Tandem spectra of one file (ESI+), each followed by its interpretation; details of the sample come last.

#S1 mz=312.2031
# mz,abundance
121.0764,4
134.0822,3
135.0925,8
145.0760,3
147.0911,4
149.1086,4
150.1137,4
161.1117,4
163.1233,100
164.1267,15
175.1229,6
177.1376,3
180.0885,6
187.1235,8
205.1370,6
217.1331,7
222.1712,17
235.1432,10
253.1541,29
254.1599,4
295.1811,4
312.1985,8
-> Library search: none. No confident formula. RT = 3.5 min

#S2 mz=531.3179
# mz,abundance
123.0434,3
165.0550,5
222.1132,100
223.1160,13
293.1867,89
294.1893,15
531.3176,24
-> Likely Kukoamine A, O=C(CCc1ccc(O)c(O)c1)NCCCNCCCCNCCCNC(=O)CCc1ccc(O)c(O)c1 (C28H42N4O6, [M+H]+). Likely class: Phenols. (p = 0.80). RT = 3.9 min.
Structure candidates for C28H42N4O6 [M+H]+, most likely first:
- Kukoamine A, O=C(CCc1ccc(O)c(O)c1)NCCCNCCCCNCCCNC(=O)CCc1ccc(O)c(O)c1: 80%
- Kukoamine B, NCCCN(CCCCNCCCNC(=O)CCc1ccc(O)c(O)c1)C(=O)CCc1ccc(O)c(O)c1: 14%
- something else: 6%
Fragment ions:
- 165.0550 C9H9O3+
- 222.1132 C12H16NO3+
- 293.1867 C16H25N2O3+
- 531.3176 C28H43N4O6+ (precursor)

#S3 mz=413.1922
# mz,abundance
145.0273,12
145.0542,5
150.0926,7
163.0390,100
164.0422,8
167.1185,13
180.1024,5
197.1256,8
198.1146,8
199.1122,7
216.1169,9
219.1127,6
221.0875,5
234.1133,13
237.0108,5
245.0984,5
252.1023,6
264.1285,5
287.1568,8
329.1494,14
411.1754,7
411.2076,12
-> Ion C19H29N2O8+, likely [M+H]+ of C19H28N2O8; structure open. Likely class: Cinnamic acids and derivatives. This scan alone may not settle the call. (p = 0.90). RT = 3.6 min.
Structure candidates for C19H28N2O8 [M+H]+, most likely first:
- O=C(C=Cc1ccc(O)c(O)c1)NCCCCNCC(=O)C(O)C(O)C(O)CO (in silico): 15%
- something else: 85%
Fragment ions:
- 145.0273 C9H5O2+
- 163.0390 C9H7O3+
- 167.1185 C9H15N2O+
- 180.1024 C10H14NO2+
- 199.1122 C14H15O+
- 219.1127 C12H15N2O2+
- 234.1133 C13H16NO3+
- 245.0984 C6H17N2O8+
- 252.1023 C16H14NO2+
- 329.1494 C18H21N2O4+ loss of CH8O4

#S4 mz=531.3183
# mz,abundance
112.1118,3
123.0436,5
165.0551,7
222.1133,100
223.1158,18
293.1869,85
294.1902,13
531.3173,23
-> Likely Kukoamine A, O=C(CCc1ccc(O)c(O)c1)NCCCNCCCCNCCCNC(=O)CCc1ccc(O)c(O)c1 (C28H42N4O6, [M+H]+). Likely class: Phenols. (p = 0.79). RT = 4.0 min.
Structure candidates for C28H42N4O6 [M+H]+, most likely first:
- Kukoamine A, O=C(CCc1ccc(O)c(O)c1)NCCCNCCCCNCCCNC(=O)CCc1ccc(O)c(O)c1: 79%
- Kukoamine B, NCCCN(CCCCNCCCNC(=O)CCc1ccc(O)c(O)c1)C(=O)CCc1ccc(O)c(O)c1: 14%
- something else: 7%
Fragment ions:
- 123.0436 C7H7O2+
- 165.0551 C9H9O3+
- 222.1133 C12H16NO3+
- 293.1869 C16H25N2O3+
- 531.3173 C28H43N4O6+ (precursor)

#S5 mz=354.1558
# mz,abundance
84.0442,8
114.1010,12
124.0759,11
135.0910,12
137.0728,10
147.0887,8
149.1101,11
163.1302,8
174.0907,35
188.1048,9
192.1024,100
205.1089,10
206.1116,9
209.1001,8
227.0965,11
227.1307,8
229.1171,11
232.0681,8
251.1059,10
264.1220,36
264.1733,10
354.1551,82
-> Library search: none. No confident formula. Neutral losses: C6H10O5 to 192.1024, C6H12O6 to 174.0907. Low-mass fragments fit 84.0442 C4H6NO+. RT = 3.3 min

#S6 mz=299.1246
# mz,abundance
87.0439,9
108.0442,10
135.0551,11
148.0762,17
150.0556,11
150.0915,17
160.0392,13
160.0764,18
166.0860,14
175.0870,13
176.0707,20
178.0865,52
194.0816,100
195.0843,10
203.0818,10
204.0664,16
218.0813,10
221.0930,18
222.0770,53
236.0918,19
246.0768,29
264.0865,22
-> Ion formula probably C13H19N2O6+. (p = 0.81). RT = 3.7 min.
Fragment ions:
- 87.0439 C4H7O2+
- 108.0442 C6H6NO+
- 135.0551 C7H7N2O+
- 148.0762 C9H10NO+
- 150.0556 C8H8NO2+
- 150.0915 C9H12NO+
- 160.0392 C9H6NO2+
- 160.0764 C10H10NO+
- 166.0860 C9H12NO2+
- 175.0870 C10H11N2O+
- 176.0707 C10H10NO2+
- 178.0865 C10H12NO2+
- 194.0816 C10H12NO3+
- 203.0818 C11H11N2O2+ loss of C2H8O4
- 204.0664 C11H10NO3+ loss of C2H9NO3
- 218.0813 C12H12NO3+ loss of CH7NO3
- 221.0930 C11H13N2O3+ loss of C2H6O3
- 222.0770 C11H12NO4+ loss of C2H7NO2
- 236.0918 C12H14NO4+ loss of CH5NO2
- 246.0768 C13H12NO4+ loss of 2 H2O + NH3
- 264.0865 C13H14NO5+ loss of H2O + NH3

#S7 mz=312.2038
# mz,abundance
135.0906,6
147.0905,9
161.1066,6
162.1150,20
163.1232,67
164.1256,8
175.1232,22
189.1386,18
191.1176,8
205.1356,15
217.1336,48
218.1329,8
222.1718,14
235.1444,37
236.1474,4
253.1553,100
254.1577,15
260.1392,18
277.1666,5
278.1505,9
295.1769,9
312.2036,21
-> Ion formula probably C14H26N5O3+. (p = 0.59). RT = 3.7 min.
Fragment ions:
- 135.0906 C8H11N2+
- 147.0905 C9H11N2+
- 161.1066 C10H13N2+
- 162.1150 C10H14N2+•
- 163.1232 C10H15N2+
- 175.1232 C11H15N2+
- 189.1386 C12H17N2+
- 191.1176 C11H15N2O+
- 217.1336 C13H17N2O+ loss of CH9N3O2
- 222.1718 C11H20N5+ loss of C3H6O3
- 235.1444 C13H19N2O2+ loss of CH7N3O
- 253.1553 C13H21N2O3+ loss of CH5N3
- 277.1666 C14H21N4O2+ loss of H2O + NH3
- 295.1769 C14H23N4O3+ loss of NH3
- 312.2036 C14H26N5O3+ (precursor)

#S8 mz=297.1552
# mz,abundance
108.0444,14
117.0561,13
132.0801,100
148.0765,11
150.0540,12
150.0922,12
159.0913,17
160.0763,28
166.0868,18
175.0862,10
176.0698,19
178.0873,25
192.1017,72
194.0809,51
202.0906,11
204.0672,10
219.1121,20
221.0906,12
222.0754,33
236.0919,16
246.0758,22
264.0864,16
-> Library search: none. Formula candidates: C13H21N4O4+ (score 0.72, explains 88%). If right, neutral C13H20N4O4, [M+H]+. Under C13H21N4O4+: fragment formulas: 236.0919 C12H14NO4+, 222.0754 C11H12NO4+, 221.0906 C11H13N2O3+, 219.1121 C12H15N2O2+, 194.0809 C10H12NO3+, 192.1017 C11H14NO2+, 178.0873 C10H12NO2+, 176.0698 C10H10NO2+, 175.0862 C10H11N2O+, 166.0868 C9H12NO2+, 160.0763 C10H10NO+, 159.0913 C10H11N2+, 150.0922 C9H12NO+, 150.0540 C8H8NO2+, 148.0765 C9H10NO+, 132.0801 C9H10N+, 108.0444 C6H6NO+. RT = 3.4 min

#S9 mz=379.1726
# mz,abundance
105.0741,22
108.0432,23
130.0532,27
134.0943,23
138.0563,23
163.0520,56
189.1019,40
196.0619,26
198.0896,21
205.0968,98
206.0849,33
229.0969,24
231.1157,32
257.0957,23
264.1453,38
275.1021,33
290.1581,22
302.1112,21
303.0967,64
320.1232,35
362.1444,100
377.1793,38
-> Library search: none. Formula candidates: C19H24N4NaO3+ (score 0.12, explains 87%). Neutral losses: NH3 to 362.1444. RT = 3.6 min

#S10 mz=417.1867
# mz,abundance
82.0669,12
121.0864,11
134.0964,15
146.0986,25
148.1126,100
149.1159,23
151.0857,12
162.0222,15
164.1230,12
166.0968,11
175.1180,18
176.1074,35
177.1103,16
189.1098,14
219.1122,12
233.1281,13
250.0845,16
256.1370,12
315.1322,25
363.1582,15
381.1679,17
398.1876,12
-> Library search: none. No confident formula. Low-mass fragments fit 148.1126 C10H14N+, 134.0964 C9H12N+, 121.0864 C5H13O3+. RT = 3.3 min

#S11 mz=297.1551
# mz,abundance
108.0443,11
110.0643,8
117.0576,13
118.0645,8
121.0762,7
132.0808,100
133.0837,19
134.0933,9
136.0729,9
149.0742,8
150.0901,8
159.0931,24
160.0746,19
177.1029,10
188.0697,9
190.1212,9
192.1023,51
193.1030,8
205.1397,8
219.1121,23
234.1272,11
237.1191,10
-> Ion formula probably C13H21N4O4+. (p = 0.58). RT = 3.3 min.
Structure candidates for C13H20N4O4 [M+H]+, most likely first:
- COC(=O)C(CCCNC(=N)N)n1c(C=O)ccc1CO (in silico): 15%
- something else: 85%
Fragment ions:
- 108.0443 C6H6NO+
- 117.0576 C8H7N+•
- 118.0645 C8H8N+
- 121.0762 C7H9N2+
- 132.0808 C9H10N+
- 160.0746 C10H10NO+
- 177.1029 C10H13N2O+
- 188.0697 C11H10NO2+
- 192.1023 C11H14NO2+
- 219.1121 C12H15N2O2+ loss of CH6N2O2

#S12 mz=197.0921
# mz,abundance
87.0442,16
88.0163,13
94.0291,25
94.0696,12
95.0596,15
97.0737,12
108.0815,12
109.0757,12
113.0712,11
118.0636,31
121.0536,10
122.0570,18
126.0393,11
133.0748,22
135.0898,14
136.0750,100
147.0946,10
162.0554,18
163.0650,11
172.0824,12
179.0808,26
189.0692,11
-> Ion C9H13N2O3+, likely [M+H]+ of C9H12N2O3; structure open. (p = 0.72). RT = 3.5 min.
Fragment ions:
- 87.0442 C4H7O2+
- 94.0291 C5H4NO+
- 95.0596 C5H7N2+
- 108.0815 C7H10N+ loss of C2H3NO3
- 109.0757 C6H9N2+ loss of C3H4O3
- 113.0712 C5H9N2O+ loss of C4H4O2
- 133.0748 C8H9N2+ loss of CH2O2 + H2O
- 136.0750 C8H10NO+ loss of CH3NO2
- 162.0554 C9H8NO2+ loss of H2O + NH3
- 179.0808 C9H11N2O2+ loss of H2O

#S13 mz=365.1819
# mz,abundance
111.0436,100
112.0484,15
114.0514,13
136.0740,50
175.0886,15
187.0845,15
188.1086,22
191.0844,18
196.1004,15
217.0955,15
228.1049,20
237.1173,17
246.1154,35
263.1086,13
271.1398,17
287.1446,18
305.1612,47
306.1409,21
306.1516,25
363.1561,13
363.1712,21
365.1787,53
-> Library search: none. No confident formula. Neutral losses: C2H4O2 to 305.1612. RT = 3.9 min

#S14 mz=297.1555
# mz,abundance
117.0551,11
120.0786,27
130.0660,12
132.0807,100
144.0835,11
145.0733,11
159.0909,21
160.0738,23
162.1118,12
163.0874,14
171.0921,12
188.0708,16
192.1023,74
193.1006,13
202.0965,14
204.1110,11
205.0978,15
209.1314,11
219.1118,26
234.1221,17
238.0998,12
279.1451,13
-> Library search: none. Formula candidates: C13H21N4O4+ (score 0.75, explains 85%). If right, neutral C13H20N4O4, [M+H]+. Under C13H21N4O4+: fragments: 279.1451 C13H19N4O3+, 234.1221 C12H16N3O2+, 219.1118 C12H15N2O2+, 205.0978 C11H13N2O2+, 202.0965 C11H12N3O+, 192.1023 C11H14NO2+, 188.0708 C11H10NO2+, 171.0921 C11H11N2+, 163.0874 C9H11N2O+, 162.1118 C7H16NO3+, 159.0909 C10H11N2+, 132.0807 C9H10N+, 130.0660 C9H8N+, 117.0551 C5H9O3+. Neutral losses: H2O to 279.1451. RT = 3.3 min

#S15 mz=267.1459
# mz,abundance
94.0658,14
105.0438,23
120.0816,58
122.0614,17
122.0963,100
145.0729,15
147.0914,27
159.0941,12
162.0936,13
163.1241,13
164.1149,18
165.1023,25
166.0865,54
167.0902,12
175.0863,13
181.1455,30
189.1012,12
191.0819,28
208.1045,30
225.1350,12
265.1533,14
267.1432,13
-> Ion C12H19N4O3+, likely [M+H]+ of C12H18N4O3; structure open. (p = 0.74). RT = 3.7 min.
Fragment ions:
- 94.0658 C6H8N+
- 105.0438 C6H5N2+
- 120.0816 C8H10N+
- 122.0963 C8H12N+
- 147.0914 C9H11N2+
- 165.1023 C9H13N2O+
- 166.0865 C9H12NO2+
- 175.0863 C10H11N2O+ loss of C2H8N2O2
- 181.1455 C9H17N4+ loss of C3H2O3
- 189.1012 C11H13N2O+ loss of CH6N2O2
- 191.0819 C10H11N2O2+ loss of C2H8N2O
- 225.1350 C10H17N4O2+ loss of C2H2O
- 267.1432 C12H19N4O3+ (precursor)

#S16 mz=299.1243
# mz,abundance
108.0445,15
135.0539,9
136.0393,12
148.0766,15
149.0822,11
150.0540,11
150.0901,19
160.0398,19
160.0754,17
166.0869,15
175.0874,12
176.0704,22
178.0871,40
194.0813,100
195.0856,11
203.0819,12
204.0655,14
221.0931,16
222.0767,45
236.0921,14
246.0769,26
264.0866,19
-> Ion formula probably C13H19N2O6+. (p = 0.81). RT = 3.7 min.
Fragment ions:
- 108.0445 C6H6NO+
- 136.0393 C7H6NO2+
- 148.0766 C9H10NO+
- 149.0822 C9H11NO+•
- 150.0540 C8H8NO2+
- 150.0901 C9H12NO+
- 160.0398 C9H6NO2+
- 160.0754 C10H10NO+
- 166.0869 C9H12NO2+
- 175.0874 C10H11N2O+
- 176.0704 C10H10NO2+
- 178.0871 C10H12NO2+
- 194.0813 C10H12NO3+
- 203.0819 C11H11N2O2+ loss of C2H8O4
- 204.0655 C11H10NO3+ loss of C2H9NO3
- 221.0931 C11H13N2O3+ loss of C2H6O3
- 222.0767 C11H12NO4+ loss of C2H7NO2
- 236.0921 C12H14NO4+ loss of CH5NO2
- 246.0769 C13H12NO4+ loss of 2 H2O + NH3
- 264.0866 C13H14NO5+ loss of H2O + NH3

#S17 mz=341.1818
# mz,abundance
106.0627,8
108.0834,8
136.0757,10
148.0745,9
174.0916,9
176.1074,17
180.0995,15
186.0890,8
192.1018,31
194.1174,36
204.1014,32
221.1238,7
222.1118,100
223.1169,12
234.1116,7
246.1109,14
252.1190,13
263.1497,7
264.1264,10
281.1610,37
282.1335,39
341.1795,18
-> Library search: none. Formula candidates: C15H25N4O5+ (score 0.44, explains 89%). Neutral losses: C2H4O2 to 281.1610. RT = 3.4 min

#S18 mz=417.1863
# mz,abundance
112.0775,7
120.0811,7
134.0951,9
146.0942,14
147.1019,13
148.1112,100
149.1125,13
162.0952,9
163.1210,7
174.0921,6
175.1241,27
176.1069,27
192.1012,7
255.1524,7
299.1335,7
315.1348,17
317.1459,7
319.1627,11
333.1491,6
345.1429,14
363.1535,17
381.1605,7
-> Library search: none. No confident formula. Neutral losses: 3 H2O to 363.1535. Low-mass fragments fit 120.0811 C8H10N+. RT = 3.3 min

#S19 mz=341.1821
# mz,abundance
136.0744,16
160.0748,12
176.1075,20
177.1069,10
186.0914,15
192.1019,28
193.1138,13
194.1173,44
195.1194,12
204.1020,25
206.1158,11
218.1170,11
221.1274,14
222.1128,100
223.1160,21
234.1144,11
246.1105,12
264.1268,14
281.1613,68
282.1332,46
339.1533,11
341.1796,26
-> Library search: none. No confident formula. Neutral losses: C2H4O2 to 281.1613. RT = 3.3 min

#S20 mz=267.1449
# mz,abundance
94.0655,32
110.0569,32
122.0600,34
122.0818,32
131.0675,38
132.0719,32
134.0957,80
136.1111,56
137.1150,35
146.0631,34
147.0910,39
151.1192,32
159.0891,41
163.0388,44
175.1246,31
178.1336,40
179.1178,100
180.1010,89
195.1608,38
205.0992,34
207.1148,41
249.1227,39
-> Ion C12H19N4O3+, likely [M+H]+ of C12H18N4O3; structure open. This scan alone may not settle the call. (p = 0.71). RT = 3.6 min.
Fragment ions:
- 94.0655 C6H8N+
- 122.0600 C7H8NO+
- 122.0818 C4H12NO3+
- 134.0957 C9H12N+
- 136.1111 C9H14N+
- 147.0910 C9H11N2+
- 151.1192 C4H15N4O2+
- 163.0388 C9H7O3+
- 178.1336 C10H16N3+ loss of C2H3NO3
- 179.1178 C10H15N2O+ loss of C2H4N2O2
- 180.1010 C10H14NO2+ loss of C2H5N3O
- 195.1608 C10H19N4+ loss of C2O3

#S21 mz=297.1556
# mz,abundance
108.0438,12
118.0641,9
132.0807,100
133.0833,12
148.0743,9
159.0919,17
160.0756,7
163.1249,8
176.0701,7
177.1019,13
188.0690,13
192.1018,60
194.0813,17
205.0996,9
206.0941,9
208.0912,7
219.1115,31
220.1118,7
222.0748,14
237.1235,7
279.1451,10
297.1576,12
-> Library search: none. Formula candidates: C13H21N4O4+ (score 0.42, explains 89%). Low-mass fragments fit 132.0807 C9H10N+. RT = 3.3 min

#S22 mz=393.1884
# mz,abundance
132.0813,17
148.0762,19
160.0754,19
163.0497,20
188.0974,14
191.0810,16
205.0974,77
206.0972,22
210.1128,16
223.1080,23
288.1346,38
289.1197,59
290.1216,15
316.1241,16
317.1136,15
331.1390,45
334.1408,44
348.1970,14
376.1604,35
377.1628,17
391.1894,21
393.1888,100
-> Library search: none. No confident formula. Neutral losses: NH3 to 376.1604. Low-mass fragments fit 132.0813 C9H10N+. RT = 3.7 min

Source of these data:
Organism or sample type: Solanum tuberosum
Mass spectrometer: maXis Impact
Material: potato tuber
Strain: Mountain Rose
Flesh color: Red
Method: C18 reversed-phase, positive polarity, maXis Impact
Treatment: Fries
Title: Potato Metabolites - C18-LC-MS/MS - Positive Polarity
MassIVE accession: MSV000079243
